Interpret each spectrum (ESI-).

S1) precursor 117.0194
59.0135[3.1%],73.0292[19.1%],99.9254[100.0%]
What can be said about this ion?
Likely formula C4H6O4 ([M-H]-, ion C4H5O4-). The spectrum may be mixed. RT = 5.3 min CE 35.

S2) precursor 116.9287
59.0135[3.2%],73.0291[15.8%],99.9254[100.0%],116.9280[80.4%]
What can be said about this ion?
Likely inorganic or metal-containing ion. This scan alone may not settle the call. RT = 5.3 min CE 35.

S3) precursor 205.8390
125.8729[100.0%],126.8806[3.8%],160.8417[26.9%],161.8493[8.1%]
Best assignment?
Likely inorganic or metal-containing ion. RT = 5.3 min CE 35.

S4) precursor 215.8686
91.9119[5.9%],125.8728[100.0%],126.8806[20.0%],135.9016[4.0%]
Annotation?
Likely inorganic or metal-containing ion. RT = 5.3 min CE 35.

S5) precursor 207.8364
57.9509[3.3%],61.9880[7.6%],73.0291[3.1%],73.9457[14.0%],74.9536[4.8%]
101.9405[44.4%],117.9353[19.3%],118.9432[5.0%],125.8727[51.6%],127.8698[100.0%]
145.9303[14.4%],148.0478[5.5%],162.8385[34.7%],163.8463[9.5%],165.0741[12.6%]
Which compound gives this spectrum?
Likely inorganic or metal-containing ion. The spectrum may be mixed. RT = 5.3 min CE 35.

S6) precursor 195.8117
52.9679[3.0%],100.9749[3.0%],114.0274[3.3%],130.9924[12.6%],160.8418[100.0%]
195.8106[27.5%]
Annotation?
Likely inorganic or metal-containing ion. RT = 5.3 min CE 35.

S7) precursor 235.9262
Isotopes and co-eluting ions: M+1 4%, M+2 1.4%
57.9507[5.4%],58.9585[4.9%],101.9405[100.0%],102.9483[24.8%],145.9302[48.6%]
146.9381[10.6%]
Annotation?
Likely inorganic or metal-containing ion. RT = 5.3 min CE 35.

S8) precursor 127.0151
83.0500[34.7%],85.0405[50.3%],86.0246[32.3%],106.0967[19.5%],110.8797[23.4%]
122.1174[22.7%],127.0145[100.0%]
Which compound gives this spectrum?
Best ion formula, uncertain: C4H3N2O3-. The spectrum may be mixed. RT = 5.3 min CE 35.

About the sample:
Species: Homo sapiens
Mass spectrometer: Thermo Orbitrap Fusion Lumos Tribrid
Study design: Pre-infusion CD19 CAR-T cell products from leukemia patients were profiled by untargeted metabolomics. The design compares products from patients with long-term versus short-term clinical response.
Clinical group: leukemia
Method: reversed-phase negative mode
Material: pre-infusion CD19 CAR-T cells
Sample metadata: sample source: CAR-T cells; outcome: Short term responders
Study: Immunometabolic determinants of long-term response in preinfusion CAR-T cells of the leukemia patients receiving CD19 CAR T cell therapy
